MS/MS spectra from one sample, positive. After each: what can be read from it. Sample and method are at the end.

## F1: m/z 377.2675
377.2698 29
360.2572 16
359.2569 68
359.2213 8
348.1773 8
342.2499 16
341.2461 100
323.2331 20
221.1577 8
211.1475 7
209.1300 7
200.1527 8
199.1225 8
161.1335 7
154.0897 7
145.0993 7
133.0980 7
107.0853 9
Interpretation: Likely formula C23H36O4 ([M+H]+, ion C23H37O4+). Likely class: Steroids and steroid derivatives. (p = 0.81). It comes off at 278 s.
Peak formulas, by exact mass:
- 107.0853 C8H11+
- 341.2461 C23H33O2+ (loss of 2 H2O)
- 359.2569 C23H35O3+ (loss of H2O)
- 377.2698 C23H37O4+ precursor

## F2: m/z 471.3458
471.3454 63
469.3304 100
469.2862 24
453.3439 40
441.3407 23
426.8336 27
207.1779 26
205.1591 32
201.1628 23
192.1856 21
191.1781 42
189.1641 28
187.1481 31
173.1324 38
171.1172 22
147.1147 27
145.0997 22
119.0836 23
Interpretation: Composition C30H47O4+; not identified further. It comes off at 279 s.

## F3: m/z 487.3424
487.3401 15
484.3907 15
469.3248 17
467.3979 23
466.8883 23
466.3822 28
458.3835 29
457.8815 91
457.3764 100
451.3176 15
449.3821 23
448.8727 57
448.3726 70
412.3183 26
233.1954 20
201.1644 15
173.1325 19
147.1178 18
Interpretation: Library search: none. Formula: undetermined. By mass alone: 173.1325 C13H17+. It comes off at 279 s.

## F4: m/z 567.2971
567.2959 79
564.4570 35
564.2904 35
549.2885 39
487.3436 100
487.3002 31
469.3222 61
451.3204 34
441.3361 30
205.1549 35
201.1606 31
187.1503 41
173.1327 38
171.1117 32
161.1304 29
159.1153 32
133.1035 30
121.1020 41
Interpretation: Ion formula probably C30H47O8S+. It comes off at 281 s.

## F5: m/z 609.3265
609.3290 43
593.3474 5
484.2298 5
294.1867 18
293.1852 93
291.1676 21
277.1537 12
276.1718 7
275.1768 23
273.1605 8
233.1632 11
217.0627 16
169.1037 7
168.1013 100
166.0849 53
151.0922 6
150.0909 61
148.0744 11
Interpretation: Likely formula C33H44N4O7 ([M+H]+, ion C33H45N4O7+). Likely class: Tetrapyrroles and derivatives. (p = 0.84). It comes off at 281 s.
Structure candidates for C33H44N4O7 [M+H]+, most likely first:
- 10% CCC1=C(C)C(Cc2[nH]c(Cc3[nH]c(CC4NC(=O)C(C)=C4CCO)c(C)c3CCC(=O)O)c(CCC(=O)O)c2C)NC1=O
- 90% none of these
Peak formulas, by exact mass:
- 148.0744 C9H10NO+
- 150.0909 C9H12NO+
- 166.0849 C9H12NO2+
- 168.1013 C9H14NO2+
- 233.1632 C14H21N2O+
- 277.1537 C15H21N2O3+
- 293.1852 C16H25N2O3+
- 609.3290 C33H45N4O7+ precursor

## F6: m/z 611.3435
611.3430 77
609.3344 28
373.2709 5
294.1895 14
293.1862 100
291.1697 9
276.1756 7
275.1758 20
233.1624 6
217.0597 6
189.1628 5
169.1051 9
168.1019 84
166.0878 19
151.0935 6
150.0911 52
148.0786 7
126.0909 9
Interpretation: Likely formula C33H46N4O7 ([M+H]+, ion C33H47N4O7+). (p = 0.81). It comes off at 282 s.
Peak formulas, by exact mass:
- 126.0909 C7H12NO+
- 150.0911 C9H12NO+
- 168.1019 C9H14NO2+
- 189.1628 C14H21+
- 217.0597 C11H9N2O3+
- 291.1697 C16H23N2O3+
- 293.1862 C16H25N2O3+
- 611.3430 C33H47N4O7+ precursor

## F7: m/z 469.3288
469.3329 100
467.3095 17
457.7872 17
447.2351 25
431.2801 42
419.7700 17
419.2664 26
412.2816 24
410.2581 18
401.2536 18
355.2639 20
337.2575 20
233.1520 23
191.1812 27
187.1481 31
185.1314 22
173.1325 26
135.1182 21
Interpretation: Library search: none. Formula: undetermined. By mass alone: 173.1325 C13H17+. It comes off at 282 s.

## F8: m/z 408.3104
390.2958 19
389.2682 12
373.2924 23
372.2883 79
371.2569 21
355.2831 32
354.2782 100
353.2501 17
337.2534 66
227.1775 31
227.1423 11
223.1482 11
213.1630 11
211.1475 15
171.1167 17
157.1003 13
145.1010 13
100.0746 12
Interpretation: Likely formula C24H41NO4 ([M+H]+, ion C24H42NO4+). Likely class: Steroids and steroid derivatives. (p = 0.90). It comes off at 283 s.
Structure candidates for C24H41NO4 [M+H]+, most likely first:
- 49% CC(CCC(N)=O)C1CCC2C3C(O)CC4CC(O)CCC4(C)C3CC(O)C12C
- 6% CC(CCC(=O)O)C1CCC2C3C(O)CC4CC(N)CCC4(C)C3CC(O)C12C
- 3% CC(CCC(N)=O)C1CCC2C3C(O)C(O)C4CC(O)CCC4(C)C3CCC12C (in silico)
- 42% none of these
Peak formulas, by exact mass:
- 100.0746 C5H10NO+
- 145.1010 C11H13+
- 157.1003 C12H13+
- 171.1167 C13H15+
- 211.1475 C16H19+
- 213.1630 C16H21+
- 223.1482 C17H19+
- 354.2782 C24H36NO+ (loss of 3 H2O)
- 372.2883 C24H38NO2+ (loss of 2 H2O)

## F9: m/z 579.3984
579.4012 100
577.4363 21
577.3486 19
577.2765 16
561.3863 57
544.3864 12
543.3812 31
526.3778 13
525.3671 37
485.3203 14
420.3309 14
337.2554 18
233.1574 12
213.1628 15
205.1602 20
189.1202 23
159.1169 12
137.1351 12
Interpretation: Ion formula probably C32H55N2O7+. It comes off at 284 s.

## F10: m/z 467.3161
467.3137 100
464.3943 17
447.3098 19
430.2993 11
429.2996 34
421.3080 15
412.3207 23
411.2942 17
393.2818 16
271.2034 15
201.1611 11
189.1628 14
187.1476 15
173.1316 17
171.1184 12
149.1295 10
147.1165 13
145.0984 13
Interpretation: Ion formula probably C30H43O4+. A better scan would help confirm this. It comes off at 285 s.

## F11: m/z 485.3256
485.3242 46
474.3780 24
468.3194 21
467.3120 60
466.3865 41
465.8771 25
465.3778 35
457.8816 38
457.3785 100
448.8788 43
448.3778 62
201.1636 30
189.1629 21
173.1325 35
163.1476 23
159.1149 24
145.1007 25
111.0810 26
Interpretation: Composition C30H45O5+; not identified further. Some main peaks are unassigned, so the spectrum may be mixed. It comes off at 286 s.

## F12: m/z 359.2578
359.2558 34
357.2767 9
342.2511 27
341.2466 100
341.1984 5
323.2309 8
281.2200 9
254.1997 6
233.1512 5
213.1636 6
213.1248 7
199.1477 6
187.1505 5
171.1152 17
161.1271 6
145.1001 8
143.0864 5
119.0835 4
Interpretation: Composition C23H35O3+; not identified further. A better scan would help confirm this. (p = 0.96). It comes off at 286 s.
Structure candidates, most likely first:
- 13% Norcholic acid, CC(CC(=O)O)C1CCC2C3C(O)CC4CC(O)CCC4(C)C3CC(O)C12C as [M+H-2H2O]+
- 5% CC(CC(=O)O)C1CCC2C3C=CC4CC(O)CCC4(C)C3CC(O)C12C as [M+H-H2O]+
- 82% none of these
Peak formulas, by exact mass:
- 145.1001 C11H13+
- 199.1477 C15H19+
- 213.1636 C16H21+
- 341.2466 C23H33O2+ (loss of H2O)
- 359.2558 C23H35O3+ precursor

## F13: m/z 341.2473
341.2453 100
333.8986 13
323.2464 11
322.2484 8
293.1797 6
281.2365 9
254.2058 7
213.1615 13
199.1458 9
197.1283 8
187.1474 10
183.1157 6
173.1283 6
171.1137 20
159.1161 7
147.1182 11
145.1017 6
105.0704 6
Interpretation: Composition C23H33O2+; not identified further. It comes off at 286 s.

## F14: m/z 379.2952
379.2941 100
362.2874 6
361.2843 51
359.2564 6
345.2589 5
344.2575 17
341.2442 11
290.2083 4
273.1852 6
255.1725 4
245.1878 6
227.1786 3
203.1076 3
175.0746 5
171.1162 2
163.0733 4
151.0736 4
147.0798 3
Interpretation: Likely formula C22H38N2O3 ([M+H]+, ion C22H39N2O3+). A better scan would help confirm this. (p = 0.75). It comes off at 287 s.
Peak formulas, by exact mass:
- 147.0798 C10H11O+
- 171.1162 C13H15+
- 175.0746 C11H11O2+
- 344.2575 C22H34NO2+ (loss of H2O + NH3)
- 361.2843 C22H37N2O2+ (loss of H2O)
- 379.2941 C22H39N2O3+ precursor

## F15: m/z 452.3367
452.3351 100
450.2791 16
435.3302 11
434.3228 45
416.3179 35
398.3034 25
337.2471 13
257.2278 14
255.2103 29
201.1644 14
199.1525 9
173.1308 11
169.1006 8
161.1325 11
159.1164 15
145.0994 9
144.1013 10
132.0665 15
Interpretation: Likely formula C26H45NO5 ([M+H]+, ion C26H46NO5+). It comes off at 288 s.

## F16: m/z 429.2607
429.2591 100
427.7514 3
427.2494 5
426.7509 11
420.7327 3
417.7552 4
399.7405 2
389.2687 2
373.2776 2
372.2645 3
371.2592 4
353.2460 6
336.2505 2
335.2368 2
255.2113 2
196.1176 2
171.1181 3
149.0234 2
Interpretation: Ion formula probably C24H38NaO5+. It comes off at 289 s.

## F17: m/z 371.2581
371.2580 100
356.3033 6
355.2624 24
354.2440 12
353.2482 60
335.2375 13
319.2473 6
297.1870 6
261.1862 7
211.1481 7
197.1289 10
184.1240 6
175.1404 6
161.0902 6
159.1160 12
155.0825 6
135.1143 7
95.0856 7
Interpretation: Composition C24H35O3+; not identified further. It comes off at 290 s.

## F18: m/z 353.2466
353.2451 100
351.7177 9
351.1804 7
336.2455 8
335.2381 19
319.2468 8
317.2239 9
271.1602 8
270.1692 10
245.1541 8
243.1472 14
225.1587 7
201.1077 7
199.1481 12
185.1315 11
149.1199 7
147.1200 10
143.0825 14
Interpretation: Ion formula probably C24H33O2+. May be an in-source fragment. It comes off at 292 s.

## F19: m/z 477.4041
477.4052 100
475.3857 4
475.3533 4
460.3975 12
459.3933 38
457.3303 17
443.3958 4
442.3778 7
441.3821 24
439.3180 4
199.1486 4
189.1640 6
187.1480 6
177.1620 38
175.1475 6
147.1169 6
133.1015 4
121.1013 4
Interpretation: Ion formula probably C29H53N2O3+. A better scan would help confirm this. (p = 0.74). It comes off at 292 s.
Peak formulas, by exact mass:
- 121.1013 C9H13+
- 133.1015 C10H13+
- 147.1169 C11H15+
- 175.1475 C13H19+
- 187.1480 C14H19+
- 189.1640 C14H21+
- 199.1486 C15H19+
- 441.3821 C29H49N2O+ (loss of 2 H2O)
- 459.3933 C29H51N2O2+ (loss of H2O)
- 477.4052 C29H53N2O3+ precursor

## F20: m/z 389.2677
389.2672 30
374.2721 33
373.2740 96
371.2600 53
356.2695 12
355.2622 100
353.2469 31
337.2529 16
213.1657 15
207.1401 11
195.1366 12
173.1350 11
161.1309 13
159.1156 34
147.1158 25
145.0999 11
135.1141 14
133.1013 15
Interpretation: Composition C24H37O4+; not identified further. It comes off at 293 s.

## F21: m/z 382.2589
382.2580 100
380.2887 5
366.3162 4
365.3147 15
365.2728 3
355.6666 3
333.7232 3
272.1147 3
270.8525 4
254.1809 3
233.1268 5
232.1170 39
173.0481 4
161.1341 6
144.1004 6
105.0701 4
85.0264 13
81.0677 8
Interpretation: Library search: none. Formula: undetermined. By mass alone: 105.0701 C8H9+. It comes off at 293 s.

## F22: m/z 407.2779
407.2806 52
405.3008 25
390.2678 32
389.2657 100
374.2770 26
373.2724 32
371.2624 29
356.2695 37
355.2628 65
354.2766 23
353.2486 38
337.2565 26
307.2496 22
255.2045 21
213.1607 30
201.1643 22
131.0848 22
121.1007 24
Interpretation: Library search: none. Formula: undetermined. By mass alone: 131.0848 C10H11+, 121.1007 C9H13+. It comes off at 294 s.

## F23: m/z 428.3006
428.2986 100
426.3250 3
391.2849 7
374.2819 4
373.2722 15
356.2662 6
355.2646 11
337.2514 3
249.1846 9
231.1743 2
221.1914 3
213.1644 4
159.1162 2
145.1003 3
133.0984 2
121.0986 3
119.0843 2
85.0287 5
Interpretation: Ion formula probably C23H42NO6+. This spectrum alone may not be enough to confirm it. It comes off at 297 s.

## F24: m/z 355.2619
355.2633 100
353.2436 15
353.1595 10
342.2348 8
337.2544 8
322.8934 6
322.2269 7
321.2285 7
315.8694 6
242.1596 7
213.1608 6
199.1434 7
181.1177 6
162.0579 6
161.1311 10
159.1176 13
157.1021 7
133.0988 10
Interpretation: Composition C24H35O2+; not identified further. A better scan would help confirm this. It comes off at 299 s.

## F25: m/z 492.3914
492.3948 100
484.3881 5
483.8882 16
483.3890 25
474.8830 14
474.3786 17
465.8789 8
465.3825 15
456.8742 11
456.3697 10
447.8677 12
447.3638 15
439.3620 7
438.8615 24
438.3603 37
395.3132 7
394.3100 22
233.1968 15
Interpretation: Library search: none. Formula: undetermined. Precursor loses 2 H2O to 456.3697, 3 H2O to 438.3603. It comes off at 306 s.

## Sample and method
Sample origin: Mus musculus
Mass spectrometer: Bruker impact HD (Q-TOF)
Material: feces
Time: embryonic day 17.5
Project: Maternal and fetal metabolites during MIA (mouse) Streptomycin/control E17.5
Tags: microbiome, fetomaternal, pregnancy, antibiotics
